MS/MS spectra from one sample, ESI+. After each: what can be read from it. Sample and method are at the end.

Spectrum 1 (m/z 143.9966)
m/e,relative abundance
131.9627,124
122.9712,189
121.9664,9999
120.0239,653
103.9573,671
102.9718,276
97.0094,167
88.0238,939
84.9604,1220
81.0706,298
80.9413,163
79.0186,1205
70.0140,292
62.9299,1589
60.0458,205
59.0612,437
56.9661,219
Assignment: Likely inorganic or metal-containing ion. This scan alone may not settle the call. (p = 0.77). Retention 2.3 min.

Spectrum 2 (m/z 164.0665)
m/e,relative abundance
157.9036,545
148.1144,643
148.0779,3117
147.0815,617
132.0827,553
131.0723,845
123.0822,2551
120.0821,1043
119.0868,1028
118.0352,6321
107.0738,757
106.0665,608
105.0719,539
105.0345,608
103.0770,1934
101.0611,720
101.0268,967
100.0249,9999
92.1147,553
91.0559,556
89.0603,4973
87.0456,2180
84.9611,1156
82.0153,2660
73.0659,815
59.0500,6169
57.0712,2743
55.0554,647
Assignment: Small ions: 119.0868 C9H11+. Retention 2.4 min.

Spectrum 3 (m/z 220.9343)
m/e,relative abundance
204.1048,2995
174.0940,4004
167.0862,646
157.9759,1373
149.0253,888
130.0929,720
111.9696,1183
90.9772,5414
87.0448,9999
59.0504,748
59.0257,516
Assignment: Unassigned. Retention 2.4 min.

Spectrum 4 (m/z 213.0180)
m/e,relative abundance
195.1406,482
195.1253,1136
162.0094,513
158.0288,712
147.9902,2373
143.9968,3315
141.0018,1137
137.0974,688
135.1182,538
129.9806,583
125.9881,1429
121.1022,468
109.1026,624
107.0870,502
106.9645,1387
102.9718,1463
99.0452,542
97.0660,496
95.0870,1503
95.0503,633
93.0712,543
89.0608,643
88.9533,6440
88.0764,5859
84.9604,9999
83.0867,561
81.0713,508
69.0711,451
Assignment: Small ions: 89.0608 C4H9O2+. Retention 2.4 min.

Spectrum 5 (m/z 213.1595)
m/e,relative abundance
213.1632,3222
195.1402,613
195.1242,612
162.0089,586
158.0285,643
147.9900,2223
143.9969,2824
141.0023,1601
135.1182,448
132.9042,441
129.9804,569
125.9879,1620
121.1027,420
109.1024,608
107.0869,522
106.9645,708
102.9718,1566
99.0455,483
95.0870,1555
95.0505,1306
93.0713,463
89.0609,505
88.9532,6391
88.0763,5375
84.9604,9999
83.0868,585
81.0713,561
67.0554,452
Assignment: Ion formula probably C11H21N2O2+. The call may need more than this one scan. Some main peaks are unassigned, so the spectrum may be mixed. Retention 2.4 min.

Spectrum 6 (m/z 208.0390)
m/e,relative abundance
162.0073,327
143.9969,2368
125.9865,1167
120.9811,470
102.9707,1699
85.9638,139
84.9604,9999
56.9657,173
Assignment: Reads as calcium adduct ion (CaC7H10N3O2+). (p = 0.80). Retention 2.4 min.

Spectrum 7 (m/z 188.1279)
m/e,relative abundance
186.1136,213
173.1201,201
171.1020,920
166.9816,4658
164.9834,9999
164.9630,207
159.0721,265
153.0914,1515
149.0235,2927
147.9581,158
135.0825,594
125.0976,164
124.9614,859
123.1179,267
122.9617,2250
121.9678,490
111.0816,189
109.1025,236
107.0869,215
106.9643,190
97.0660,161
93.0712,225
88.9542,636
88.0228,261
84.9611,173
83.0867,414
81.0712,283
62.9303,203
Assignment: Ion C9H18NO3+, likely [M+NH4]+ of C9H14O3; structure open. Some main peaks are unassigned, so the spectrum may be mixed. Retention 2.4 min.

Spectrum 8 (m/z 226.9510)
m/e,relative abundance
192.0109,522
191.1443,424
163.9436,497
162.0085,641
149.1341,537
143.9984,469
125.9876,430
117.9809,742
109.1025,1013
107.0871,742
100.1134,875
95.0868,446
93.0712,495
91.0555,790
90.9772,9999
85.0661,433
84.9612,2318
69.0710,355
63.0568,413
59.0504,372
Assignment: Likely inorganic or metal-containing ion. This scan alone may not settle the call. (p = 0.78). Retention 2.4 min.

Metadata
Species named by the depositors: Law enforcement seizures, Powder
Sample: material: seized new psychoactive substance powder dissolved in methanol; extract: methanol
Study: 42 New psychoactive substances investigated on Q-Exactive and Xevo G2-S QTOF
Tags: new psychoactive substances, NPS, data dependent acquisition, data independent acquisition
